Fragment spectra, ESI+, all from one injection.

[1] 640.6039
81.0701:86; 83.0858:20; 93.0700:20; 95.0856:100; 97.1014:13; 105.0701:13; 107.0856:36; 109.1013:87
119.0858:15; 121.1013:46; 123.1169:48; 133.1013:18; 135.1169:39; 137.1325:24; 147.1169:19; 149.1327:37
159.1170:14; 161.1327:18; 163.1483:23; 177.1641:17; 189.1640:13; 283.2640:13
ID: Ranked ion formulas (unconfirmed): C43H78NO2+ (100% of fragment height). If right, neutral C43H74O2, [M+NH4]+. Assuming C43H78NO2+: fragments: 283.2640 C18H35O2+, 189.1640 C14H21+, 177.1641 C13H21+, 163.1483 C12H19+, 161.1327 C12H17+, 159.1170 C12H15+, 149.1327 C11H17+, 147.1169 C11H15+, 137.1325 C10H17+, 135.1169 C10H15+, 133.1013 C10H13+, 123.1169 C9H15+, 121.1013 C9H13+, 119.0858 C9H11+, 109.1013 C8H13+, 107.0856 C8H11+, 105.0701 C8H9+, 97.1014 C7H13+, 95.0856 C7H11+, 93.0700 C7H9+, 83.0858 C6H11+, 81.0701 C6H9+. RT = 6.0 min

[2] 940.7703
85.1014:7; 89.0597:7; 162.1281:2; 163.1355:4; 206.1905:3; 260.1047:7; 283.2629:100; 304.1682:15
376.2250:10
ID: Fragments with one fitting formula: 89.0597 C4H9O2+, 85.1014 C6H13+. RT = 6.0 min

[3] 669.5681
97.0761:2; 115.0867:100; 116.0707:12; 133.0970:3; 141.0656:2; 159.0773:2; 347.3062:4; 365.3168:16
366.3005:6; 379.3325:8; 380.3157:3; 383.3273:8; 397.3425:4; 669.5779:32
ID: Fragments with one fitting formula: 116.0707 C5H10NO2+, 115.0867 C5H11N2O+. RT = 6.1 min

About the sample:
Acquired on: Q-Exactive
Study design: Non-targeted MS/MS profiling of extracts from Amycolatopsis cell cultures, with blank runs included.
Run details: method: Q-Exactive LC-MS/MS; run type: blank
Dataset: Amycolatopsis Extracts
